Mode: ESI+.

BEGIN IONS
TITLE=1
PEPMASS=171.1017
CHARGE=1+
156.0938 10
125.1071 17
125.0962 36 C8H13O+ (loss of CH2O2)
111.0806 15 C7H11O+ (loss of C2H4O2)
107.0857 31 C8H11+ (loss of CH2O2 + H2O)
97.1014 100 C7H13+ (loss of C2H2O3)
93.0701 12 C7H9+ (loss of C2H6O3)
89.0711 73
84.0447 13
83.0858 93 C6H11+ (loss of C3H4O3)
83.0494 14 C5H7O+ (loss of C4H8O2)
81.0702 27 C6H9+ (loss of C3H6O3)
79.0546 36 C6H7+ (loss of C3H8O3)
72.0448 62
END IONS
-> Ion C9H15O3+, likely [M+H]+ of C9H14O3; structure open. (p = 0.75). It comes off at 686 s.

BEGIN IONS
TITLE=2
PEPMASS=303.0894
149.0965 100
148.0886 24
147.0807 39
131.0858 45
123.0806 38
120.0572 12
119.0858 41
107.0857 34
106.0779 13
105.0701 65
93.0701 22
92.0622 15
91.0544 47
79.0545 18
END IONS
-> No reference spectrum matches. Ranked ion formulas (unconfirmed): C16H16ClN2O2+, score 0.68; C13H19O6S+, score 0.24. Top candidate: [M+H]+ of C16H15ClN2O2. If C16H16ClN2O2+: fragment formulas: 149.0965 C10H13O+, 147.0807 C10H11O+, 131.0858 C10H11+, 123.0806 C8H11O+, 119.0858 C9H11+, 107.0857 C8H11+, 105.0701 C8H9+, 93.0701 C7H9+, 91.0544 C7H7+, 79.0545 C6H7+. It comes off at 693 s.

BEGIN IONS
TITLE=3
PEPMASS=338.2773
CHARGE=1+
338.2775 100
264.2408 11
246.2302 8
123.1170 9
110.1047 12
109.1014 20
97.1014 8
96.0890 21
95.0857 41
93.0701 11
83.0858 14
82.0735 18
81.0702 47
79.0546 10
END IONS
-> Composition C21H37O3+; not identified further. The selected precursor is its M+1 isotope peak. (p = 0.93). It comes off at 694 s.

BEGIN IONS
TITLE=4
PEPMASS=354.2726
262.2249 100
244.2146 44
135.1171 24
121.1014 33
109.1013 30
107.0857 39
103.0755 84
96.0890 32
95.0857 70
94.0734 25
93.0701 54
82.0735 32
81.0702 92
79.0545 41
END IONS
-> Composition C21H37O4+; not identified further. The selected precursor is its M+1 isotope peak. (p = 0.98). It comes off at 695 s.

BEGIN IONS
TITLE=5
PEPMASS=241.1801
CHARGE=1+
177.1277 14 C12H17O+ (loss of C2H8O2)
159.1172 28 C12H15+ (loss of C2H10O3)
149.1328 13 C11H17+ (loss of C3H8O3)
135.1170 23 C10H15+
133.1014 10
131.0857 11 C10H11+
117.0700 10 C9H9+
107.0857 10 C8H11+
95.0857 23 C7H11+
93.0700 31 C7H9+
91.0543 8 C7H7+
81.0701 41 C6H9+
79.0545 12 C6H7+
71.0495 100 C4H7O+
END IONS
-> Ion C14H25O3+, likely [M+H]+ of C14H24O3; structure open. (p = 0.87). It comes off at 696 s.
Candidates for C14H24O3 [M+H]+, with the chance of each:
methyl 12-methoxydodeca-9,11-dienoate, COC=CC=CCCCCCCCC(=O)OC: 21%
something else: 79%

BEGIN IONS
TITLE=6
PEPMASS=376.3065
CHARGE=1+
277.2166 25 C18H29O2+ (loss of C2H13NO3)
203.1281 21 C10H19O4+
187.1332 71 C10H19O3+
173.1176 100 C9H17O3+
155.1432 16 C10H19O+
155.1070 32 C9H15O2+
125.0964 17 C8H13O+
109.1014 61 C8H13+
107.0858 13 C8H11+
99.0805 9 C6H11O+
97.1014 16 C7H13+
93.0703 10 C7H9+
81.0702 26 C6H9+
71.0495 42 C4H7O+
END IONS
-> Ion C20H42NO5+, likely [M+NH4]+ of C20H38O5; structure open. Class: Fatty Acyls. (p = 0.88). It comes off at 697 s.

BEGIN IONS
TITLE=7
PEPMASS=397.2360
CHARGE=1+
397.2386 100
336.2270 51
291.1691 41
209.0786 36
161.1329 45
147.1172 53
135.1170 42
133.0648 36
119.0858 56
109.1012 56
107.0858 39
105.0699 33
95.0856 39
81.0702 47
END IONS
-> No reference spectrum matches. No confident formula. Fragments with one fitting formula: 161.1329 C12H17+, 147.1172 C11H15+, 135.1170 C10H15+, 119.0858 C9H11+, 109.1012 C8H13+, 107.0858 C8H11+, 105.0699 C8H9+, 95.0856 C7H11+, 81.0702 C6H9+. It comes off at 697 s.

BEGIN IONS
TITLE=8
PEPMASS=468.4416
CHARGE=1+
468.4421 100 precursor
368.3533 58 C23H46NO2+
328.3213 7 C20H42NO2+
311.2944 51 C20H39O2+
128.1071 2
123.1169 4 C9H15+
102.0916 27 C5H12NO+
95.0857 3 C7H11+
85.1014 2
85.0651 8 C5H9O+
84.0811 5 C5H10N+
83.0860 3 C6H11+
81.0702 5 C6H9+
71.0859 2
END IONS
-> [M+H]+ of C29H57NO3; probably CCCCCCCCCCCCCCCCCC(=O)OCCN1C(C)(C)CC(O)CC1(C)C or a near isomer. Class: Fatty Acyls. (p = 0.71). It comes off at 701 s.
Candidates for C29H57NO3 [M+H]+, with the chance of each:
CCCCCCCCCCCCCCCCCC(=O)OCCN1C(C)(C)CC(O)CC1(C)C: 71%
something else: 29%

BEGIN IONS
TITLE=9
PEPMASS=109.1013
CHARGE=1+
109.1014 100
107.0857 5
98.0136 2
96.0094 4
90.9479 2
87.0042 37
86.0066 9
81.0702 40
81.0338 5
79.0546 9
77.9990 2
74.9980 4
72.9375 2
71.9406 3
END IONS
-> Composition C8H13+; not identified further. It comes off at 702 s.

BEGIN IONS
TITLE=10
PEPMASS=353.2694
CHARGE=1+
261.2215 100 C18H29O+ (loss of C3H8O3)
243.2111 46 C18H27+
173.1329 25 C13H17+
163.1485 25 C12H19+
149.1329 30 C11H17+
135.1170 38 C10H15+
131.0858 29 C10H11+
121.1014 41 C9H13+
109.1015 30 C8H13+
107.0857 44 C8H11+
95.0857 68 C7H11+
93.0701 60 C7H9+
81.0702 84 C6H9+
79.0546 43 C6H7+
END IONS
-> A weak lead: MG 18:3, C21H36O4, [M+H]+. (p = 0.57). It comes off at 703 s.

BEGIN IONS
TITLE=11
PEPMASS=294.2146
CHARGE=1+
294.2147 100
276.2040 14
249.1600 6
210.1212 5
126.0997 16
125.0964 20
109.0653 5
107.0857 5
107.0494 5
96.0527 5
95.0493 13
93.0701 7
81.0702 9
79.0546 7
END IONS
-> Composition C18H29O3+; not identified further. The selected precursor is its M+1 isotope peak. (p = 0.98). It comes off at 705 s.

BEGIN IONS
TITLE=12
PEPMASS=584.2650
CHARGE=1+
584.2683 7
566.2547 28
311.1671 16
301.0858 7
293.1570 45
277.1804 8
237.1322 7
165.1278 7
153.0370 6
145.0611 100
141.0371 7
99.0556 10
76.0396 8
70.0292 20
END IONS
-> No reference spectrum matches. Ranked ion formulas (unconfirmed): C28H38N7O5S+, score 0.09. Precursor loses H2O to 566.2547. Fragments with one fitting formula: 165.1278 C11H17O+, 145.0611 C5H9N2O3+, 99.0556 C4H7N2O+, 76.0396 C2H6NO2+, 70.0292 C3H4NO+. It comes off at 705 s.

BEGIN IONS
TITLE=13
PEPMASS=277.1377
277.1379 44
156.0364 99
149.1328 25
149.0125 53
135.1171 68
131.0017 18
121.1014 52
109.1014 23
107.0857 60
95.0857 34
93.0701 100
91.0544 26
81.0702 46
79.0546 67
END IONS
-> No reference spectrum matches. No confident formula. Fragments with one fitting formula: 149.1328 C11H17+, 135.1171 C10H15+, 121.1014 C9H13+, 109.1014 C8H13+, 107.0857 C8H11+, 95.0857 C7H11+, 93.0701 C7H9+, 91.0544 C7H7+, 81.0702 C6H9+, 79.0546 C6H7+. Commonly read as 91.0544 (benzyl or tropylium), though other structures fit. It comes off at 708 s.

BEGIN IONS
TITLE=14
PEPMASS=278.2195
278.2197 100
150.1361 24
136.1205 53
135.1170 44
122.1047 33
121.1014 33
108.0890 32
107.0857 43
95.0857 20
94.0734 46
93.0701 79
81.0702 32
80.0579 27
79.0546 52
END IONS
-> Composition C18H29O2+; not identified further. Class: Fatty Acyls. The selected precursor is its M+1 isotope peak. (p = 0.97). It comes off at 709 s.

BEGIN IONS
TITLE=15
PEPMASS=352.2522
352.2514 100 precursor
310.2374 20
293.2111 44
292.2272 51
278.2195 25
180.1469 31
179.1435 24 C12H19O+
151.1121 36 C10H15O+
99.0807 30 C6H11O+
95.0857 29 C7H11+
93.0701 34 C7H9+
81.0702 38 C6H9+
79.0546 19 C6H7+
71.0860 41 C5H11+
END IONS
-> Tentative composition C17H38NO4S+. This scan alone may not settle the call. (p = 0.65). It comes off at 712 s.

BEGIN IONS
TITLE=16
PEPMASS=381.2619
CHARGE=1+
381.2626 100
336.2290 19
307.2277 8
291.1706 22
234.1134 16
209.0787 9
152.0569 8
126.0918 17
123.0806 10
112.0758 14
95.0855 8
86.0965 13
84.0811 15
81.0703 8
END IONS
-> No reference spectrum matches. No confident formula. Fragments with one fitting formula: 126.0918 C7H12NO+, 123.0806 C8H11O+, 112.0758 C6H10NO+, 95.0855 C7H11+, 86.0965 C5H12N+, 84.0811 C5H10N+, 81.0703 C6H9+. Commonly read as 86.0965 (leucine or isoleucine immonium), 84.0811 (lysine or pipecolate immonium), though other structures fit. It comes off at 714 s.

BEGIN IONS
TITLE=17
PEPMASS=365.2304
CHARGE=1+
365.2308 100 precursor
291.1949 4
239.1256 9 C11H20NaO4+
209.1154 13 C10H18NaO3+
183.0424 5
163.0738 2 C8H12NaO2+
155.0103 4
123.0807 3 C8H11O+
119.0854 2 C9H11+
109.1012 2 C8H13+
107.0858 3 C8H11+
98.9844 3
95.0859 3 C7H11+
81.0702 4 C6H9+
END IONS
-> Tentative composition C19H34NaO5+. (p = 0.53). It comes off at 720 s.

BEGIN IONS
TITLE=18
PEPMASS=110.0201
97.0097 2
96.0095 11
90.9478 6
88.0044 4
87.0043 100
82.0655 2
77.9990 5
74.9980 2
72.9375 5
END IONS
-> Reads as magnesium adduct ion (MgC2H4N3O+). (p = 0.92). It comes off at 720 s.

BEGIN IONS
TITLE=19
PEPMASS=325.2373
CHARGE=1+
307.2268 27 C19H31O3+ (loss of H2O)
293.2113 100 C18H29O3+ (loss of CH4O)
275.2010 35 C18H27O2+ (loss of CH6O2)
177.1278 26 C12H17O+
151.1122 52 C10H15O+
133.1015 23 C10H13+
109.1014 23 C8H13+
99.0806 54 C6H11O+
95.0857 38 C7H11+
95.0494 29 C6H7O+
93.0701 30 C7H9+
91.0544 20 C7H7+
81.0702 34 C6H9+
71.0860 61 C5H11+
END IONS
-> A weak lead: FA 18:3;O2 methyl ester, C19H32O4, [M+H]+. (p = 0.52). It comes off at 721 s.

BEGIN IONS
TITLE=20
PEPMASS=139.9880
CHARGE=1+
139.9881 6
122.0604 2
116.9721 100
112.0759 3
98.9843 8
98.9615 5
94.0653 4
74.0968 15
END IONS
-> Likely inorganic or metal-containing ion. (p = 0.80). It comes off at 725 s.

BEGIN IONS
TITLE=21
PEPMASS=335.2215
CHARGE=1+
335.2207 100 precursor
159.1171 29 C12H15+
145.1015 32 C11H13+
133.1016 22 C10H13+
131.0858 28 C10H11+
121.1014 17 C9H13+
119.0856 21 C9H11+
107.0858 20 C8H11+
105.0701 27 C8H9+
95.0856 39 C7H11+
93.0700 33 C7H9+
91.0543 25 C7H7+
81.0702 42 C6H9+
79.0546 26 C6H7+
END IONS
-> Ion C18H32NaO4+, likely [M+Na]+ of C18H32O4; structure open. (p = 0.88). It comes off at 731 s.

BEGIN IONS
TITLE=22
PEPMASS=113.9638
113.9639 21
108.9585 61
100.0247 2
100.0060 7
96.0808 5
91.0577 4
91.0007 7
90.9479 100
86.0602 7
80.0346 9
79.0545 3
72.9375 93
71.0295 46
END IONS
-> Reads as iron adduct ion (FeC2H4NO+). (p = 0.97). It comes off at 732 s.

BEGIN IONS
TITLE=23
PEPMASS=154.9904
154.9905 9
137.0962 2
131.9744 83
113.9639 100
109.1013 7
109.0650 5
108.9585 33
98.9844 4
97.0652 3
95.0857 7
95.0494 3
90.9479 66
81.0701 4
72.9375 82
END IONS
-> Likely inorganic or metal-containing ion. (p = 0.80). It comes off at 733 s.

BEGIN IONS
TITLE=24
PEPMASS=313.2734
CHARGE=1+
313.2737 100 precursor
257.2487 6 C16H33O2+ (loss of C3H4O)
239.2382 5 C16H31O+ (loss of C3H6O2)
181.0838 6
137.1326 3 C10H17+
123.1175 6 C9H15+
123.0420 3
109.1014 14 C8H13+
97.1014 8 C7H13+
95.0857 28 C7H11+
85.1015 21 C6H13+
83.0859 15 C6H11+
81.0702 17 C6H9+
71.0860 28 C5H11+
END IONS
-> Likely the lipid MG 16:0 (C19H38O4, [M+H-H2O]+). (p = 0.78). It comes off at 734 s.

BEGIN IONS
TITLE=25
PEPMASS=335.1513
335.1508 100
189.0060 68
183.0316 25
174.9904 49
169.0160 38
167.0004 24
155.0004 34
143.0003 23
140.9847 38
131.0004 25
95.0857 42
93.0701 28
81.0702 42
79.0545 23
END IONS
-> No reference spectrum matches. No confident formula. Fragments with one fitting formula: 95.0857 C7H11+, 93.0701 C7H9+, 81.0702 C6H9+, 79.0545 C6H7+. It comes off at 738 s.

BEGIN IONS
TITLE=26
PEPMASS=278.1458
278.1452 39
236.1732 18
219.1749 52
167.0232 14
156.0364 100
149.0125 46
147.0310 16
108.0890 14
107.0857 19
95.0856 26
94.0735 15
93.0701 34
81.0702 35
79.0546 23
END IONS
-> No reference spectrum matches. No confident formula. Fragments with one fitting formula: 107.0857 C8H11+, 95.0856 C7H11+, 93.0701 C7H9+. It comes off at 742 s.

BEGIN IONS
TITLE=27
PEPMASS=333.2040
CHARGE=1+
333.2042 100 precursor
331.1358 3
315.1952 17
195.0999 9 C9H16NaO3+
133.1010 6 C10H13+
123.0806 7 C8H11O+
119.0857 8 C9H11+
109.1012 8 C8H13+
107.0857 7 C8H11+
105.0702 7 C8H9+
95.0857 4 C7H11+
93.0701 4 C7H9+
91.0545 11 C7H7+
81.0703 7 C6H9+
END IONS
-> Ion C18H30NaO4+, likely [M+Na]+ of C18H30O4; structure open. (p = 0.96). It comes off at 744 s.

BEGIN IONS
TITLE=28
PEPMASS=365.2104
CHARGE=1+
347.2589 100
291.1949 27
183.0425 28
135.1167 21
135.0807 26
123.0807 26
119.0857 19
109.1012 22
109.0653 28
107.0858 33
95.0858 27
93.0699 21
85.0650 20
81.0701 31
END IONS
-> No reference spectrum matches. No confident formula. Fragments with one fitting formula: 135.1167 C10H15+, 135.0807 C9H11O+, 123.0807 C8H11O+, 119.0857 C9H11+, 109.1012 C8H13+, 109.0653 C7H9O+, 107.0858 C8H11+, 95.0858 C7H11+, 93.0699 C7H9+, 85.0650 C5H9O+, 81.0701 C6H9+. It comes off at 748 s.

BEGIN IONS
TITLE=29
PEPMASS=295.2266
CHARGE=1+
295.2261 50 precursor
277.2164 93 C18H29O2+ (loss of H2O)
179.1435 100 C12H19O+
151.1123 31 C10H15O+
135.1171 52 C10H15+
121.1014 49 C9H13+
109.1014 33 C8H13+
107.0858 45 C8H11+
99.0807 32 C6H11O+
95.0857 68 C7H11+
93.0701 90 C7H9+
81.0702 87 C6H9+
79.0546 57 C6H7+
71.0859 38 C5H11+
END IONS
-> A weak lead: FA 18:3;O, C18H30O3, [M+H]+. (p = 0.54). It comes off at 748 s.

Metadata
Source given for the study: Solanum lycopersicum
Instrument: Q Exactive
Study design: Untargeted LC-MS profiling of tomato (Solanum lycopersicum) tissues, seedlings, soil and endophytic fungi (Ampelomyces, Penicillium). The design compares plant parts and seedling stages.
Extract: methanol-water (1:1)
Method: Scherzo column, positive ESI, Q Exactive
Project: Tomato Endophyte Positive Mode
Tags: Tomato, Endophyte
